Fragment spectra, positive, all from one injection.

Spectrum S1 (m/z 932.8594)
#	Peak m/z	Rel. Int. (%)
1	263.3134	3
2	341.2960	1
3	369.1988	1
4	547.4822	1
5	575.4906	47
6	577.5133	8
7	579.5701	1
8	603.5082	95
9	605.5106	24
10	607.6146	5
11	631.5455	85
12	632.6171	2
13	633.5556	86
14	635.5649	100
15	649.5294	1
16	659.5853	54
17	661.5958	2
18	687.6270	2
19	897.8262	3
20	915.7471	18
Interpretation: Ion formula C59H114NO6+; adduct and structure open. A better scan would help confirm this. Much of the strong signal is not assigned to this ion. Retention 28.9 min.

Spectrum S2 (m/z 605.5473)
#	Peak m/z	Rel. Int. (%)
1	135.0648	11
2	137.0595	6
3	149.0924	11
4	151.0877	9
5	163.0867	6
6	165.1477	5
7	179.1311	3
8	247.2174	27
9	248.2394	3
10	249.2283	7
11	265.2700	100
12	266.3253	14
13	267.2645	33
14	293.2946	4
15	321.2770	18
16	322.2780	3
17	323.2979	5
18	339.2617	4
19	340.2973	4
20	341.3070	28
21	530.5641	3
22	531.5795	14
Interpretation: Ion formula C39H73O4+; adduct and structure open. A better scan would help confirm this. Retention 28.4 min.

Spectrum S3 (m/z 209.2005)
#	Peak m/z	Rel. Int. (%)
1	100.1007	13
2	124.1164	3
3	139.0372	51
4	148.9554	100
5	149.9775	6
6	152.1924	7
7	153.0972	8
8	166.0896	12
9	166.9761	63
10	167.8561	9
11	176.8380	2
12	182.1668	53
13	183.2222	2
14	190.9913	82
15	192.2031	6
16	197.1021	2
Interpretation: Reads as siloxane background ion. A better scan would help confirm this. (p = 0.85). Retention 32.9 min.

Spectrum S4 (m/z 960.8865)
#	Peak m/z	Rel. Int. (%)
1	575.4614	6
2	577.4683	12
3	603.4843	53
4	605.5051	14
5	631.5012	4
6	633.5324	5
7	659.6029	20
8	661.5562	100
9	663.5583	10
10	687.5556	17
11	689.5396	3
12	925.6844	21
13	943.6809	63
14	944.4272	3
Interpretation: Ion formula probably C61H116NO6+. What was isolated is the M+2 isotope of that ion. Retention 29.2 min.

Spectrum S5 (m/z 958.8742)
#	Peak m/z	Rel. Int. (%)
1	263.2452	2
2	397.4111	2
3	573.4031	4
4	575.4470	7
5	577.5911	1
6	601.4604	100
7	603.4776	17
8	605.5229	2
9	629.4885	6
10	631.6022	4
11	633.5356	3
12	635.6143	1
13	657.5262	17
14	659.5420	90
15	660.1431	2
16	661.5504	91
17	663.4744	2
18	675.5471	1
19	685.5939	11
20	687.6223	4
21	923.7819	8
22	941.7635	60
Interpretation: Ion formula probably C61H116NO6+. Much of the strong signal is not assigned to this ion. Retention 28.8 min.

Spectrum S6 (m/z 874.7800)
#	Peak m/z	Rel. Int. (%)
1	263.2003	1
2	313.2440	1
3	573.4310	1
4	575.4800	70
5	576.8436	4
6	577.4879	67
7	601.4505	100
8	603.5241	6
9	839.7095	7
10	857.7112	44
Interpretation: Ion formula probably C55H104NO6+. Much of the strong signal is not assigned to this ion. Retention 29.9 min.

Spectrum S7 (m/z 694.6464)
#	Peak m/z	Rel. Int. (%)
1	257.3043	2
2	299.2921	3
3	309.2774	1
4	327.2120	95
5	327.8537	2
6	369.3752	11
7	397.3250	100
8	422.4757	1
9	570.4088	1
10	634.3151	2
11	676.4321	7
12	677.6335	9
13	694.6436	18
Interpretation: Ion formula probably C47H84NO2+. A better scan would help confirm this. Retention 28.6 min.

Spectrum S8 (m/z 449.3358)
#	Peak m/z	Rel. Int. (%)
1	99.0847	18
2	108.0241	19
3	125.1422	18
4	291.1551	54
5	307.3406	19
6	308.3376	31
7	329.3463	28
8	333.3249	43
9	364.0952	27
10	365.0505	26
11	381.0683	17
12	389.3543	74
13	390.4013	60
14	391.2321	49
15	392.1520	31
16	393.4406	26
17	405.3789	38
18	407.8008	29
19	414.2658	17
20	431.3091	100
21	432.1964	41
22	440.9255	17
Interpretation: Ion formula probably C26H45N2O4+. A better scan would help confirm this. Retention 31.5 min.

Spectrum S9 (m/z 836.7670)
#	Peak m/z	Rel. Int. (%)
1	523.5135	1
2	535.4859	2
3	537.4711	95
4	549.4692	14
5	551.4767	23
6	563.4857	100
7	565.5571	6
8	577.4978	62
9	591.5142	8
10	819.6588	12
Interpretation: Ion formula C52H102NO6+; adduct and structure open. A better scan would help confirm this. Retention 27.7 min.

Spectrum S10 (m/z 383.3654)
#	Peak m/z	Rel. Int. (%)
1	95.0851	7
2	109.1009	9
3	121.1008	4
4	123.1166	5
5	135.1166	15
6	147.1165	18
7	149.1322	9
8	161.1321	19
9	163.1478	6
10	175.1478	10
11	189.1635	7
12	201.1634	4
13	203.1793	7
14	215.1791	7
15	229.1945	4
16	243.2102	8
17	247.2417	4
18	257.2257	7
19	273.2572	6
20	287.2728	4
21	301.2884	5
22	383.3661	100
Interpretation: Assigned ions: 161.1321 C12H17+, 147.1165 C11H15+, 135.1166 C10H15+. Ion formula C28H47+; adduct and structure open. (p = 1.00). Retention 28.4 min.
Possible structures (probability): 30% Campesterol, CC(C)C(C)CCC(C)C1CCC2C3CC=C4CC(O)CCC4(C)C3CCC12C as [M+H-H2O]+; 4% 6alpha-hydroxycampestanol, CC(C)C(C)CCC(C)C1CCC2C3CC(O)C4CC(O)CCC4(C)C3CCC12C as [M+H-2H2O]+; 66% something else

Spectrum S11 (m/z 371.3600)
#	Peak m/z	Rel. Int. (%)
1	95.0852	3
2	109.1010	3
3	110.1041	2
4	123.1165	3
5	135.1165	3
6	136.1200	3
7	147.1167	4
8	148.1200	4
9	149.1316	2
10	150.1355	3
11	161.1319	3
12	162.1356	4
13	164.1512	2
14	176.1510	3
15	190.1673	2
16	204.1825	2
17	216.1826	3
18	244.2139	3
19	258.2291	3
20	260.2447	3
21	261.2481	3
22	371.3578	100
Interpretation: Tentative formulas, best first: C22H47N2O2+ 0.08. Low-mass fragments fit 161.1319 C12H17+, 149.1316 C11H17+, 147.1167 C11H15+, 135.1165 C10H15+, 123.1165 C9H15+, 109.1010 C8H13+, 95.0852 C7H11+. Retention 28.8 min.

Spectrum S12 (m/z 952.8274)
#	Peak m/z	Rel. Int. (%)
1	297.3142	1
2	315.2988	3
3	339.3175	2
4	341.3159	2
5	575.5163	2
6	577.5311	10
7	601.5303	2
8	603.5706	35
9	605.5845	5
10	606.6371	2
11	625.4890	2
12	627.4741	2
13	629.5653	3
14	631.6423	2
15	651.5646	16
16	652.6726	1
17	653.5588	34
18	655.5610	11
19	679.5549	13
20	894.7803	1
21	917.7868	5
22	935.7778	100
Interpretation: Fragment formulas: 605.5845 C40H77O3+, 603.5706 C40H75O3+, 577.5311 C41H69O+. Ion formula C61H110NO6+; adduct and structure open. Retention 27.7 min.

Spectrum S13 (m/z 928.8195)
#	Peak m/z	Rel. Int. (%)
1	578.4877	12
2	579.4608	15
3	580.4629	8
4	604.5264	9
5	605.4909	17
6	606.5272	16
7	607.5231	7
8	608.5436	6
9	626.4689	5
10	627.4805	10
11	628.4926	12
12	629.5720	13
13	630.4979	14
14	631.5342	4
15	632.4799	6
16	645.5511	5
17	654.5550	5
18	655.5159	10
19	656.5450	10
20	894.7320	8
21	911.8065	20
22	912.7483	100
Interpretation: Ion formula probably C59H108NO6+. What was isolated is the M+2 isotope of that ion. Retention 27.7 min.

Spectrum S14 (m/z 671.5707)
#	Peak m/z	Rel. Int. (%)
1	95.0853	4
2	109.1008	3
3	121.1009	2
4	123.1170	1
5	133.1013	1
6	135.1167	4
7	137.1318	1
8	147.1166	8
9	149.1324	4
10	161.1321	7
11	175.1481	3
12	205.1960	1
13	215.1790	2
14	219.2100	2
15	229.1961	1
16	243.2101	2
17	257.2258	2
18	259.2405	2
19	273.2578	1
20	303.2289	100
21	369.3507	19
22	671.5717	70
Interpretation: Fragments: 369.3507 C27H45+, 303.2289 C18H32NaO2+, 161.1321 C12H17+, 147.1166 C11H15+. A weak lead: CE 18:2, C45H76O2, [M+Na]+. (p = 0.58). Retention 29.3 min.

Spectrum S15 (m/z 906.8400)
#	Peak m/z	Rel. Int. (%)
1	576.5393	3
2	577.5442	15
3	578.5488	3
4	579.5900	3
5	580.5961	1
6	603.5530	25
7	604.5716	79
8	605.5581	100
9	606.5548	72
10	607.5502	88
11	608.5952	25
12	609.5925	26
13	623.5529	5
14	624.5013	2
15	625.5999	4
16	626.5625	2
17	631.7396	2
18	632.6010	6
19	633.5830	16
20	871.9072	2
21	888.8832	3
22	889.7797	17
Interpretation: Ion formula probably C57H110NO6+. What was isolated is the M+2 isotope of that ion. (p = 0.83). Retention 28.5 min.

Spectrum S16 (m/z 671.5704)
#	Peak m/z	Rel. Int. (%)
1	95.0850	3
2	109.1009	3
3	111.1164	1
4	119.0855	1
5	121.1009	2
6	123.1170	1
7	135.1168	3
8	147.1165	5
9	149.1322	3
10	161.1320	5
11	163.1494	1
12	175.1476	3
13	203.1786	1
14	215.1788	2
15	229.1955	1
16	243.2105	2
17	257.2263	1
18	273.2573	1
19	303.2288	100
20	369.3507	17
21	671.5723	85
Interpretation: Fragment formulas: 369.3507 C27H45+, 303.2288 C18H32NaO2+. A weak lead: CE 18:2, C45H76O2, [M+Na]+. (p = 0.58). Retention 28.1 min.

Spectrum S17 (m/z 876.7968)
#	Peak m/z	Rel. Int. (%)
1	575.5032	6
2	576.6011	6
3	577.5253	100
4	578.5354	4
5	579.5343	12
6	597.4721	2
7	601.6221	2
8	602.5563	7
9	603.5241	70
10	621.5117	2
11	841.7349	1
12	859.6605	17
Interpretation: Ion formula probably C55H106NO6+. A better scan would help confirm this. Retention 30.3 min.

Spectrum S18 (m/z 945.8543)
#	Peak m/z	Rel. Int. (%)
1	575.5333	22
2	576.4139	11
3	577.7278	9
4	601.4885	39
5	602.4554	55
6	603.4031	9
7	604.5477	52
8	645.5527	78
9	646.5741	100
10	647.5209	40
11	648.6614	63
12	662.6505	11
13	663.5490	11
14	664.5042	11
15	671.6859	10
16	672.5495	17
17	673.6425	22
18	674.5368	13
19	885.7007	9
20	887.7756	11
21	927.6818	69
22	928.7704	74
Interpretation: Ion formula probably C59H113N2O6+. This ion alone may not settle the call. (p = 0.88). Retention 28.3 min.

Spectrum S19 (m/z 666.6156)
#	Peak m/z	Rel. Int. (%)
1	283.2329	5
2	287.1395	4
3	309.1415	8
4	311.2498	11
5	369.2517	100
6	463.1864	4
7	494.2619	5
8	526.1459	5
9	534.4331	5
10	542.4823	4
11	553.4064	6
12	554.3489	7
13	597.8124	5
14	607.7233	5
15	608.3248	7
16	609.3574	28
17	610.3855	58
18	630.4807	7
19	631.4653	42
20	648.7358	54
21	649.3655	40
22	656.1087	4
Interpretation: Ion formula probably C45H80NO2+. A better scan would help confirm this. Much of the strong signal is not assigned to this ion. Retention 29.5 min.

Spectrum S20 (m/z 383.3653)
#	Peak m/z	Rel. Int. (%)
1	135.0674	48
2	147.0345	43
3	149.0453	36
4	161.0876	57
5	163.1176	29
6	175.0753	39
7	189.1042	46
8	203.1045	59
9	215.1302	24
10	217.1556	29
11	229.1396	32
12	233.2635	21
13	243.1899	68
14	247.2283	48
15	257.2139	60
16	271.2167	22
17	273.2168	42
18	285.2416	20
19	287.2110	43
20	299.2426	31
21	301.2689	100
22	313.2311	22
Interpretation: Ion formula C28H47+; adduct and structure open. A better scan would help confirm this. Much of the strong signal is not assigned to this ion. Retention 28.9 min.

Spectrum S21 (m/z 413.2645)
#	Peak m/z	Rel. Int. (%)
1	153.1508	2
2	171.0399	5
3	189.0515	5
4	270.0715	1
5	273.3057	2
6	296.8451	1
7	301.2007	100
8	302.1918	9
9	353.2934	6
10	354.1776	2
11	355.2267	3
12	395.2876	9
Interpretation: Ion formula probably C24H38NaO4+. A better scan would help confirm this. Retention 30.3 min.

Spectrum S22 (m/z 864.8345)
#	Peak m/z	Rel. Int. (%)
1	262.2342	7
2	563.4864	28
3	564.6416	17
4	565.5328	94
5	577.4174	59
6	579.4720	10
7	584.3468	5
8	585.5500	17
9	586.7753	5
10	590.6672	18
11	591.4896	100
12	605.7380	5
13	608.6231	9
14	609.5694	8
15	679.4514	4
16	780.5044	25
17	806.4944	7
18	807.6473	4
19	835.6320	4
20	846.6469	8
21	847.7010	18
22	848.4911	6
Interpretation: Ion formula probably C55H110NO5+. Much of the strong signal is not assigned to this ion. Retention 29.1 min.

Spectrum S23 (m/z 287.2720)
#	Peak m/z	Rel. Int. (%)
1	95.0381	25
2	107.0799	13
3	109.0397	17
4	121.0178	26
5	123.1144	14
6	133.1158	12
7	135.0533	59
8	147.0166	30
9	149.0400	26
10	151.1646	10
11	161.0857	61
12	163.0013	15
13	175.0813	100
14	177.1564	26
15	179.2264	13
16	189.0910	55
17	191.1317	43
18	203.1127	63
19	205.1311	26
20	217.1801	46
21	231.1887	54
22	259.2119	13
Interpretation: Ion formula C21H35+; adduct and structure open. A better scan would help confirm this. Much of the strong signal is not assigned to this ion. Retention 28.2 min.

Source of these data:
Organism or sample type: Homo sapiens
Instrument: LTQ Velos ETD
Preparation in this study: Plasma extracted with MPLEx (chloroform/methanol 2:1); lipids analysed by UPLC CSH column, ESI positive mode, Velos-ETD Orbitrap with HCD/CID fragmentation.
Method: LC-MS/MS lipidomics, positive mode
Material: blood plasma
Clinical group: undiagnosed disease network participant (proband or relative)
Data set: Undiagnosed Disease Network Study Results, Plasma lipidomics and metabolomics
